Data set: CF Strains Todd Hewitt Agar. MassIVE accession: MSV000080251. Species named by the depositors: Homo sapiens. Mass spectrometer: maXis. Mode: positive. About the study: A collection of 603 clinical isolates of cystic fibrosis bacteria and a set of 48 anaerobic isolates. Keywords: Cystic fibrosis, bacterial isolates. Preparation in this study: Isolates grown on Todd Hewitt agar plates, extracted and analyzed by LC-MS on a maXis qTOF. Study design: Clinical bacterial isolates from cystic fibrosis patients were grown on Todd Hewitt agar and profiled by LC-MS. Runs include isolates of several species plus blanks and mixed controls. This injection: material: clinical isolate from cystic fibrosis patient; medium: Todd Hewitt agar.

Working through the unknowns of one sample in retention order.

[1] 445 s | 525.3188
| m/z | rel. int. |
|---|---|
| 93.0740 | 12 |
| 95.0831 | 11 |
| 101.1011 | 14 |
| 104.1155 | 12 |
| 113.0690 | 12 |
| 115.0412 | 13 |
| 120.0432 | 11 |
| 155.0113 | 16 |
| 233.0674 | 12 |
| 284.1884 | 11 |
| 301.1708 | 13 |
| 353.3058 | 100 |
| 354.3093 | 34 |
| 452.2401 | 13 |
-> Ion formula probably C25H50O9P+. Likely class: Glycerophospholipids. Confidence 0.64.
Assigned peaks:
  353.3058 C22H41O3+ loss of C3H9O6P

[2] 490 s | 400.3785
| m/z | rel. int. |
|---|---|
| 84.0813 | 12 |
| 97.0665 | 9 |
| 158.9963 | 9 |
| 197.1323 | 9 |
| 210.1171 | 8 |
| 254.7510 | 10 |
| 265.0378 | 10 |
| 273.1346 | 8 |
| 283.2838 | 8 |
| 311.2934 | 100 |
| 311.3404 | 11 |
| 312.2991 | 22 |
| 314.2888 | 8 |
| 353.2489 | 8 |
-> Ion formula probably C24H50NO3+. Confidence 0.85.
Assigned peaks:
  84.0813 C5H10N+
  311.2934 C20H39O2+ loss of C4H11NO

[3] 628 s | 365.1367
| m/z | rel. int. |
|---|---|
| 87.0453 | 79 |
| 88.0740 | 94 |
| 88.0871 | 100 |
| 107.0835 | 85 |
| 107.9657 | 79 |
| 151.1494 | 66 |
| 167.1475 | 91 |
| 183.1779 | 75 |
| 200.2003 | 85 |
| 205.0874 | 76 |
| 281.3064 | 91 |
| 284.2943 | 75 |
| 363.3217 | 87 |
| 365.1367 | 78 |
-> Ion formula probably C20H22NaO5+. The call may need more than this one scan. Some main peaks are unassigned, so the spectrum may be mixed.

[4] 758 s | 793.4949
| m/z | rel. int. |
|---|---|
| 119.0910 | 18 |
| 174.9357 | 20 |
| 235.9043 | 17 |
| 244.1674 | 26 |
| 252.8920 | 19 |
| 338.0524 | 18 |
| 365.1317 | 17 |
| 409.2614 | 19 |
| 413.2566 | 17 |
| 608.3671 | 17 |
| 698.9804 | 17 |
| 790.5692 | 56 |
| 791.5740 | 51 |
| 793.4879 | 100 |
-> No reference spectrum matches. No confident formula.
